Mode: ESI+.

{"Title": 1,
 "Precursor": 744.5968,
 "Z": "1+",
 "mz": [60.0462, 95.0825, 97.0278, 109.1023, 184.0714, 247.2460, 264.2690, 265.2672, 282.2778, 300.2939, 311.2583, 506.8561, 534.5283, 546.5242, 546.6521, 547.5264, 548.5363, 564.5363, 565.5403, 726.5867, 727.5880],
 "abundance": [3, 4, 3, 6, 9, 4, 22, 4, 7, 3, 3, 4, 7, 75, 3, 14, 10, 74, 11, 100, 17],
 "ann": ["", "", "", "", "", "", "C18H34N+", "", "C18H36NO+", "", "", "", "", "C36H68NO2+ (C6H14O7 lost)", "", "", "", "C36H70NO3+ (C6H12O6 lost)", "", "C42H80NO8+ (H2O lost)", ""]}
Annotation: Tentatively the lipid HexCer 36:1;O3 (C42H81NO9, [M+H]+). Estimated probability 0.52. Elutes at 8.9 min. Collision energy 20.

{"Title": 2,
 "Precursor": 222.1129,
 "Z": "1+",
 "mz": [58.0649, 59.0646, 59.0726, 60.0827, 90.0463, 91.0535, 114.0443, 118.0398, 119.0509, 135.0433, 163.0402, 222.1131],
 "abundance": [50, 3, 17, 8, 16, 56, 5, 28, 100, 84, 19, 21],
 "ann": ["C3H8N+ (C9H8O3 lost)", "", "", "", "C7H6+•", "C7H7+ (C5H9NO3 lost)", "", "", "", "C8H7O2+ (C4H9NO lost)", "", "C12H16NO3+ (precursor)"]}
Annotation: Composition C12H16NO3+; not identified further. Estimated probability 1.00. Elutes at 9.2 min. Collision energy 20.

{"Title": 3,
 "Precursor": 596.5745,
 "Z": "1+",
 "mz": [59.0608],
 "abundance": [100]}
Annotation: Formula candidates: C36H74N3O3+ (67% of fragment height). Fragments with one fitting formula: 59.0608 C2H7N2+. Elutes at 9.0 min. Collision energy 20.

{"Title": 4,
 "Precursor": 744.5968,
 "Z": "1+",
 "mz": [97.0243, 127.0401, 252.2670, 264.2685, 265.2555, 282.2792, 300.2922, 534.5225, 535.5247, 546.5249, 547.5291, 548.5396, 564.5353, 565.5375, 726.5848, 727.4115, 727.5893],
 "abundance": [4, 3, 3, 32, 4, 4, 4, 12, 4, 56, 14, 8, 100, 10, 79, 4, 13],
 "ann": ["", "", "", "C18H34N+", "", "", "", "C35H68NO2+", "", "C36H68NO2+ (C6H14O7 lost)", "", "C36H70NO2+ (C6H12O7 lost)", "C36H70NO3+ (C6H12O6 lost)", "", "C42H80NO8+ (H2O lost)", "", ""]}
Annotation: Tentatively the lipid HexCer 36:1;O3 (C42H81NO9, [M+H]+). Estimated probability 0.52. Elutes at 8.8 min. Collision energy 20.

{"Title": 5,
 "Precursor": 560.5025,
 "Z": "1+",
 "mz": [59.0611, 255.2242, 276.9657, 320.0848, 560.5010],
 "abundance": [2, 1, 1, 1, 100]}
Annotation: Composition C34H67NNaO3+; not identified further. This ion alone may not settle the call. Elutes at 8.9 min. Collision energy 20.

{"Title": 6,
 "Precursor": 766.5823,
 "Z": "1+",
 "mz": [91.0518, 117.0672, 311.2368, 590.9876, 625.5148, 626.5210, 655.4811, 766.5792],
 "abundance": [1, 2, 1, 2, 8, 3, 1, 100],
 "ann": ["", "", "C22H31O+", "", "", "", "", "C42H81NNaO9+ (precursor)"]}
Annotation: Tentatively the lipid HexCer 36:1;O3 (C42H81NO9, [M+Na]+). This ion alone may not settle the call. Estimated probability 0.50. Elutes at 8.9 min. Collision energy 20.

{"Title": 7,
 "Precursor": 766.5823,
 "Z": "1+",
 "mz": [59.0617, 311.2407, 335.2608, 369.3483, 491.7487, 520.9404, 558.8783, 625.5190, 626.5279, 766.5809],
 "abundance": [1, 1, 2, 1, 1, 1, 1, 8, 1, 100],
 "ann": ["", "", "C24H33N+•", "", "", "", "", "C41H69O4+ (CH12NNaO5 lost)", "C41H70O4+•", "C42H81NNaO9+ (precursor)"]}
Annotation: Tentatively the lipid HexCer 36:1;O3 (C42H81NO9, [M+Na]+). This ion alone may not settle the call. Estimated probability 0.50. Elutes at 8.9 min. Collision energy 20.

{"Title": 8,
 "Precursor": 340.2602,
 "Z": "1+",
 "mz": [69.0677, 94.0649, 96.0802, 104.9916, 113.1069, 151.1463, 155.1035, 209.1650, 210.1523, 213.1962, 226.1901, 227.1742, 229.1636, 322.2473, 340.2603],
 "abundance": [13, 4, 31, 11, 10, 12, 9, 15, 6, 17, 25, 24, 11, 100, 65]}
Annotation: C18H34N3O3+; most likely C18H33N3O3 as [M+H]+. No structure assigned. Elutes at 9.0 min. Collision energy 20.

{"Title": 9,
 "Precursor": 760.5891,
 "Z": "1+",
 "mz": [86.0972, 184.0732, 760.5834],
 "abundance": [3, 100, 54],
 "ann": ["", "C5H15NO4P+", "C42H83NO8P+ (precursor)"]}
Annotation: Ion formula probably C42H83NO8P+. Likely class: Glycerophospholipids. Estimated probability 0.83. Elutes at 9.2 min. Collision energy 20.

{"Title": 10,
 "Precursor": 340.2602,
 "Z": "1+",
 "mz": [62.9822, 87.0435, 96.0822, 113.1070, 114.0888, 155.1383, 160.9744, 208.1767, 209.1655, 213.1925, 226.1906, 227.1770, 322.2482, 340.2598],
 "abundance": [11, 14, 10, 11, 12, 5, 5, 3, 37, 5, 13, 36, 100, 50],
 "ann": ["", "C4H7O2+", "", "C6H13N2+", "", "", "", "", "C12H21N2O+ (C6H13NO2 lost)", "", "C12H24N3O+ (C6H10O2 lost)", "", "C18H32N3O2+ (H2O lost)", "C18H34N3O3+ (precursor)"]}
Annotation: [M+H]+ of C18H33N3O3; a weak lead is O=C1CCCCCNC(=O)CCCCCNC(=O)CCCCCN1 or something close to it. Estimated probability 0.50. Elutes at 8.8 min. Collision energy 20.
Candidates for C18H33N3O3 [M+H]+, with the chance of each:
0.42 O=C1CCCCCNC(=O)CCCCCNC(=O)CCCCCN1
0.58 other

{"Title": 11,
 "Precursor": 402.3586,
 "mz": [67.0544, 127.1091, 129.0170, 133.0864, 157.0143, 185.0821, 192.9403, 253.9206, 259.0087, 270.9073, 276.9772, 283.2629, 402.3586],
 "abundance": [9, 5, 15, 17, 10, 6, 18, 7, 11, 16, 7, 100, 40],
 "ann": ["C5H7+", "", "", "", "", "", "", "", "", "", "", "C18H35O2+ (C5H13NO2 lost)", "C23H48NO4+ (precursor)"]}
Annotation: Ion formula probably C23H48NO4+. The call may need more than this one scan. Estimated probability 0.65. Elutes at 8.9 min. Collision energy 20.

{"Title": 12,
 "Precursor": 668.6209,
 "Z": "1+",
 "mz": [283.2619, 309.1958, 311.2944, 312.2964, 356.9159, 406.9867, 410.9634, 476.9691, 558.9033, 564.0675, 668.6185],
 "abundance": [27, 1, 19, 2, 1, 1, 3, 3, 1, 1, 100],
 "ann": ["C18H35O2+", "", "C20H39O2+", "", "", "", "", "", "", "", "C41H82NO5+ (precursor)"]}
Annotation: Ion formula probably C41H82NO5+. Estimated probability 0.84. Elutes at 8.9 min. Collision energy 20.

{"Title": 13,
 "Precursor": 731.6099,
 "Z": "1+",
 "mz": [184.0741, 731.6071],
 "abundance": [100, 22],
 "ann": ["C5H15NO4P+", "C41H84N2O6P+ (precursor)"]}
Annotation: Composition C41H84N2O6P+; not identified further. A better scan would help confirm this. Estimated probability 0.97. Elutes at 9.1 min. Collision energy 20.

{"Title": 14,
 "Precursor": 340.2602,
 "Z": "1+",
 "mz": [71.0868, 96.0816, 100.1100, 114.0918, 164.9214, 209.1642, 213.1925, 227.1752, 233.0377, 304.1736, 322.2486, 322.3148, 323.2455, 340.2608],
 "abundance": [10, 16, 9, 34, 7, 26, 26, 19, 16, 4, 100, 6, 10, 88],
 "ann": ["", "C6H10N+", "", "C6H12NO+", "", "C12H21N2O+ (C6H13NO2 lost)", "", "C12H23N2O2+ (C6H11NO lost)", "", "", "C18H32N3O2+ (H2O lost)", "", "", "C18H34N3O3+ (precursor)"]}
Annotation: [M+H]+ of C18H33N3O3, probably O=C1CCCCCNC(=O)CCCCCNC(=O)CCCCCN1. A better scan would help confirm this. Estimated probability 0.71. Elutes at 8.8 min. Collision energy 20.
Candidates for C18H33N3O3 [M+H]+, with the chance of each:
0.71 O=C1CCCCCNC(=O)CCCCCNC(=O)CCCCCN1
0.29 other

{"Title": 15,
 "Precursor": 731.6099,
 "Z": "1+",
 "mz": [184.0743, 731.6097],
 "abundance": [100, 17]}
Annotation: Composition C41H84N2O6P+; not identified further. A better scan would help confirm this. Elutes at 9.2 min. Collision energy 20.

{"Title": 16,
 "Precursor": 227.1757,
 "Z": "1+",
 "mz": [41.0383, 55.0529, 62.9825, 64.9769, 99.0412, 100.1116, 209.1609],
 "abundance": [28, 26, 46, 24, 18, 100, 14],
 "ann": ["C3H5+ (C9H18N2O2 lost)", "", "", "", "", "C6H14N+ (C6H9NO2 lost)", ""]}
Annotation: Ion formula probably C12H23N2O2+. Estimated probability 0.73. Elutes at 8.7 min. Collision energy 20.

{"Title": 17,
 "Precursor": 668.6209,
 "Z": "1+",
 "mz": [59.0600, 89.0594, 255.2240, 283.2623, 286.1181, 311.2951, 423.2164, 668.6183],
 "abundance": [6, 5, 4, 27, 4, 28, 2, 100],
 "ann": ["", "", "", "C18H35O2+", "", "C20H39O2+", "", "C41H82NO5+ (precursor)"]}
Annotation: Ion formula probably C41H82NO5+. A better scan would help confirm this. Estimated probability 0.82. Elutes at 9.1 min. Collision energy 20.

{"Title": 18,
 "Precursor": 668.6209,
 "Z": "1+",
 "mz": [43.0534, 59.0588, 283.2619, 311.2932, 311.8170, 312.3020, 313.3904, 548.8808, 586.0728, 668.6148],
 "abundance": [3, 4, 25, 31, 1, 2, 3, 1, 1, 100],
 "ann": ["C3H7+", "", "C18H35O2+", "C20H39O2+", "", "", "", "", "", "C41H82NO5+ (precursor)"]}
Annotation: Ion formula probably C41H82NO5+. A better scan would help confirm this. Estimated probability 0.82. Elutes at 9.0 min. Collision energy 20.

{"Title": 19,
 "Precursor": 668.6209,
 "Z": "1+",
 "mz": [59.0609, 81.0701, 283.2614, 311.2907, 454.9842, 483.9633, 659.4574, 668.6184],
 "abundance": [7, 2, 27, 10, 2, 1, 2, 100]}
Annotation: Ion formula probably C41H82NO5+. A better scan would help confirm this. Elutes at 8.8 min. Collision energy 20.

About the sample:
Organism listed for the study: Mesocricetus auratus
Instrument: Agilent 6545 QTOF
Sample metadata: material: Brain; chromatography: Reversed phase; Agilent InfinityLab Poroshell 120 EC-C18 (100 x 3mm,2.7um)
Dataset: Advanced Lipidomics Using UHPLC-ESI-QTOF-MS/MS Reveals Novel Lipids in Hibernating Syrian Hamsters
